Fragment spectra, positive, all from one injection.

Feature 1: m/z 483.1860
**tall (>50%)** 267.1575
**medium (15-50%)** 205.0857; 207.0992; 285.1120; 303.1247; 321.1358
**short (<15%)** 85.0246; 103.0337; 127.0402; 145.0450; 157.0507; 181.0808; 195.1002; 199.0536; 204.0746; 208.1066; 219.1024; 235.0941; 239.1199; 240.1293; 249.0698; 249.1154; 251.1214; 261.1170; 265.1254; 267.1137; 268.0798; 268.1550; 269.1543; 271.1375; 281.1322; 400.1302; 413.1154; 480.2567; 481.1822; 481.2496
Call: Precursor loses C6H10O5 to 321.1358, C6H12O6 to 303.1247. RT = 2.5 min

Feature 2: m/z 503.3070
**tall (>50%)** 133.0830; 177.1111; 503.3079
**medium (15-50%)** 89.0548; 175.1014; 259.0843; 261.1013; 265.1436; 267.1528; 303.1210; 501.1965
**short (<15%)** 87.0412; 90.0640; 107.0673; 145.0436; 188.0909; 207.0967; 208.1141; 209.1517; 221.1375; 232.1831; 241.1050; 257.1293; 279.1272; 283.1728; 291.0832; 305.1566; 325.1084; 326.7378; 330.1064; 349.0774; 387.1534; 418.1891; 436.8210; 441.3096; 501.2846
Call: Best ion formula, uncertain: C22H47O12+. A better scan would help confirm this. Some main peaks are unassigned, so the spectrum may be mixed. RT = 2.5 min

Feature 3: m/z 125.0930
**tall (>50%)** 125.0925 [precursor]
**short (<15%)** 79.0486; 80.0502; 83.0460 [C3H8NaO+ (C3H6 lost)]; 83.0821; 84.9538; 91.0498; 97.0623 [C4H10NaO+ (C2H4 lost)]; 97.0967; 106.8763; 107.0457; 107.0811; 108.0903
Call: Best ion formula, uncertain: C6H14NaO+. RT = 2.6 min.
Possible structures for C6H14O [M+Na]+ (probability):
  Isohexanol, CC(C)CCCO: 0.13
  Ethyl tert-butyl ether, CCOC(C)(C)C: 0.06
  sec-Butyl ethyl ether, CCOC(C)CC: 0.05
  1-Methoxy-3-methylbutane, COCCC(C)C: 0.04
  3-Methyl-1-pentanol, CCC(C)CCO: 0.04
  something else: 0.68

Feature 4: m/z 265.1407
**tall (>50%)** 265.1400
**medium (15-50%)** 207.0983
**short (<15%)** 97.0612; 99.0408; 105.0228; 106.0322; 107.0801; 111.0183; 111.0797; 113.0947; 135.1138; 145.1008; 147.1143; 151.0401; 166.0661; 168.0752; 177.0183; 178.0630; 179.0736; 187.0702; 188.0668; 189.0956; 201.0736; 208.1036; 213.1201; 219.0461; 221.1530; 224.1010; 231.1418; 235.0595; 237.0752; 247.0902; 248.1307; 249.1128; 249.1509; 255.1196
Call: Best ion formula, uncertain: C15H21O4+. A better scan would help confirm this. RT = 2.6 min

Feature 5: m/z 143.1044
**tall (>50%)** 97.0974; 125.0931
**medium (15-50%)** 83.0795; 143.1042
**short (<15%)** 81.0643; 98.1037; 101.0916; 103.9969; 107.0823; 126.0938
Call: Precursor loses H2O to 125.0931, 2 H2O to 107.0823. RT = 2.6 min

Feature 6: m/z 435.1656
**tall (>50%)** 167.0695 [C9H11O3+]; 181.0477 [C9H9O4+]; 233.0784 [C13H13O4+]; 417.1531 [C22H25O8+ (H2O lost)]
**medium (15-50%)** 168.0710; 219.1027 [C13H15O3+]; 221.0863; 235.0960 [C13H15O4+]; 251.0903 [C13H15O5+]; 263.0925 [C14H15O5+]; 387.1467; 399.1436 [C22H23O7+ (2 H2O lost)]; 418.1591
**short (<15%)** 181.1026; 182.0507; 187.0748 [C12H11O2+]; 201.0545 [C12H9O3+]; 205.0847 [C12H13O3+]; 218.0583; 225.0723 [C11H13O5+]; 234.0814; 236.1008; 245.0854 [C7H17O9+]; 267.0918; 273.0731 [C15H13O5+]; 281.1050; 303.0864 [C16H15O6+]; 357.1256; 360.1001; 367.1149 [C21H19O6+ (CH8O3 lost)]; 381.1360; 388.1458; 400.1424; 405.1541 [C21H25O8+ (CH2O lost)]; 419.1598; 435.1677 [precursor]
Call: Tentatively Ciwujiatone, COc1cc(C(=O)C2COC(c3cc(OC)c(O)c(OC)c3)C2CO)cc(OC)c1O (C22H26O9, [M+H]+). RT = 2.6 min.
Possible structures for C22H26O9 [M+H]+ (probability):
  Ciwujiatone, COc1cc(C(=O)C2COC(c3cc(OC)c(O)c(OC)c3)C2CO)cc(OC)c1O: 0.59
  something else: 0.41

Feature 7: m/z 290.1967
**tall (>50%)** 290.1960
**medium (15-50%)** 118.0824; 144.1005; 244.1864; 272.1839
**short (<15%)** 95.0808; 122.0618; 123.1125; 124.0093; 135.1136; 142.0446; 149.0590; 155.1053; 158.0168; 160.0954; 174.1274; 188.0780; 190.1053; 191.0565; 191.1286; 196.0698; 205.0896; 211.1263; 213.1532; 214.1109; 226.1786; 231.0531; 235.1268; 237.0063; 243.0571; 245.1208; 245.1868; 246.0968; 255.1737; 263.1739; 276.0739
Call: Precursor loses H2O to 272.1839, CH2O2 + H2O to 226.1786. RT = 2.6 min

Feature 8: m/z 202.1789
**tall (>50%)** 143.1046 [C8H15O2+ (C3H9N lost)]; 202.1792 [precursor]
**short (<15%)** 81.0645; 123.1041; 131.0836; 137.0954; 140.1375; 141.0892; 144.1077; 146.1008; 147.0822; 151.0506; 158.1157 [C8H16NO2+ (C3H8 lost)]; 159.9338; 167.1055; 168.1003; 169.0003; 169.1221; 174.0988; 177.9569; 183.1399; 185.1058; 186.0603; 197.0258
Call: Composition C11H24NO2+; not identified further. A better scan would help confirm this. RT = 2.6 min.
Possible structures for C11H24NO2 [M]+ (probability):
  Hexanoylcholine, CCCCCC(=O)OCC[N+](C)(C)C: 0.08
  2-(2,3-dimethylbutanoyloxy)ethyl-trimethylazanium, CC(C)C(C)C(=O)OCC[N+](C)(C)C: 0.03
  something else: 0.89

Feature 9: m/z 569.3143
**tall (>50%)** 569.3145 [precursor]
**short (<15%)** 233.1160; 249.1117 [C14H17O4+]; 250.1158; 251.1244; 267.1206; 268.1306; 285.0270; 287.0201; 293.1414; 323.1478; 325.1943; 365.1350; 440.1596; 495.1536; 506.1834; 506.6778
Call: [M+Na]+ of C24H50O13, probably dodecaethylene glycol, OCCOCCOCCOCCOCCOCCOCCOCCOCCOCCOCCOCCO. Likely class: Organooxygen compounds. Another ion of the same compound would help confirm this. RT = 2.6 min

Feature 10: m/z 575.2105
**tall (>50%)** 575.2102 [precursor]
**short (<15%)** 167.0656 [C7H12NaO3+]; 173.0549 [C9H10NaO2+]; 181.0466 [C7H10NaO4+]; 187.0689; 205.0838; 233.0810 [C13H13O4+]; 235.1025; 249.1118 [C14H17O4+]; 250.1107; 251.1126 [C10H19O7+]; 267.1244; 285.0238 [C11H9O9+]; 287.0158; 323.0859 [C17H16NaO5+]; 333.1266 [C16H22NaO6+]; 337.1050 [C18H18NaO5+]; 349.1865 [C16H29O8+]; 365.1376; 387.1474 [C14H27O12+]; 417.1595; 418.1586; 440.6682; 441.1613; 477.1372; 495.1534; 506.1795; 507.1851; 507.6856; 538.1634; 572.2007; 572.2560; 572.3277; 572.7018; 572.7562; 573.1996
Call: [M+Na]+ of C27H36O12; a weak lead is Lyoniside, COc1cc(C2c3c(cc(OC)c(O)c3OC)CC(CO)C2COC2OCC(O)C(O)C2O)cc(OC)c1O or something close to it. RT = 2.6 min.
Possible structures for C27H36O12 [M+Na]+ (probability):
  Lyoniside, COc1cc(C2c3c(cc(OC)c(O)c3OC)CC(CO)C2COC2OCC(O)C(O)C2O)cc(OC)c1O: 0.52
  something else: 0.48

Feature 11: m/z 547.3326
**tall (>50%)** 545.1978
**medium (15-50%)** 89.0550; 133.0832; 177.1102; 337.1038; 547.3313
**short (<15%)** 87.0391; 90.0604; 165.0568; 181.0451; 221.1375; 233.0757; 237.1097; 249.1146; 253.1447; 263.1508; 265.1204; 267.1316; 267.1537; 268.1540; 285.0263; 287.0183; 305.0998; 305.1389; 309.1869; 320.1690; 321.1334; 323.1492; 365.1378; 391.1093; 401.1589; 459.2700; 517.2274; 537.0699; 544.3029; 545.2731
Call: Composition C24H51O13+; not identified further. A better scan would help confirm this. Some main peaks are unassigned, so the spectrum may be mixed. RT = 2.6 min

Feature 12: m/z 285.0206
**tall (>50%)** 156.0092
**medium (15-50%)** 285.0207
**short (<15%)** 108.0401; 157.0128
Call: [M+H]+ of C10H9ClN4O2S, probably Sulfachloropyridazine, Nc1ccc(S(=O)(=O)Nc2ccc(Cl)nn2)cc1. RT = 2.6 min.
Possible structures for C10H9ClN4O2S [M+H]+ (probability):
  Sulfachloropyridazine, Nc1ccc(S(=O)(=O)Nc2ccc(Cl)nn2)cc1: 0.89
  Sulfaclozine, Nc1ccc(S(=O)(=O)Nc2cncc(Cl)n2)cc1: 0.04
  something else: 0.07

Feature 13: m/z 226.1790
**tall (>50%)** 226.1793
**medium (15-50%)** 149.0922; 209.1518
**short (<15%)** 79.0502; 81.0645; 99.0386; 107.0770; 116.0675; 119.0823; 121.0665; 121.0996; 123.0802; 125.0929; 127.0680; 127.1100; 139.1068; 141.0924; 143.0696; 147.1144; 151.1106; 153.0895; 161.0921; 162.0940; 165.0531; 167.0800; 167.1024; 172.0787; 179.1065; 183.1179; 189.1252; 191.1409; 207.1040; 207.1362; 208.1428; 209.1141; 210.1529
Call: Best ion formula, uncertain: C13H24NO2+. A better scan would help confirm this. RT = 2.6 min

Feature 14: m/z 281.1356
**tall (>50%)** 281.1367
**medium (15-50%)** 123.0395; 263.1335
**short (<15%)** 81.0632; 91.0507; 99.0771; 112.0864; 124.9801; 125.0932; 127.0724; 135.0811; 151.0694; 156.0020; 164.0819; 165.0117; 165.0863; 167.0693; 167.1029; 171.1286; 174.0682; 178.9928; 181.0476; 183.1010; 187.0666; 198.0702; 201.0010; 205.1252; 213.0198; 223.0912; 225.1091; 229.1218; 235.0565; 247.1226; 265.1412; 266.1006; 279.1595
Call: Best ion formula, uncertain: C15H21O5+. A better scan would help confirm this. RT = 2.6 min

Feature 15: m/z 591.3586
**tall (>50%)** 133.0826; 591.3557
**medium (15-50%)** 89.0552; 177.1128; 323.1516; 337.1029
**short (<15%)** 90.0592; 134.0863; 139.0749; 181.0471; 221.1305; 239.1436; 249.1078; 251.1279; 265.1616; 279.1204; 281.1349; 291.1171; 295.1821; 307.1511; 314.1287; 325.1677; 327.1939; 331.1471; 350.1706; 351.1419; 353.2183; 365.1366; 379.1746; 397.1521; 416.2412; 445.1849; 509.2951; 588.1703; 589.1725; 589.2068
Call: Best ion formula, uncertain: C26H55O14+. Some main peaks are unassigned, so the spectrum may be mixed. RT = 2.6 min

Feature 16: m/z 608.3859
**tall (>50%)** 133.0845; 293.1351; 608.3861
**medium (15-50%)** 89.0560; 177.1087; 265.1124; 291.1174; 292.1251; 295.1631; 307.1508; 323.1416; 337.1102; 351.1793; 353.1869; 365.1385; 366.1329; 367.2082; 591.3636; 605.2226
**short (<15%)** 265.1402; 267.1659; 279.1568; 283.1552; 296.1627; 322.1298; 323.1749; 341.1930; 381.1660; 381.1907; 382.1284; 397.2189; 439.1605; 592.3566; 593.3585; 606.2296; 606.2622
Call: Composition C26H58NO14+; not identified further. A better scan would help confirm this. RT = 2.6 min

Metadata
Species: Homo sapiens
Acquired on: maXis
Clinical group: healthy
Material: skin
Title: DrugMetabolism
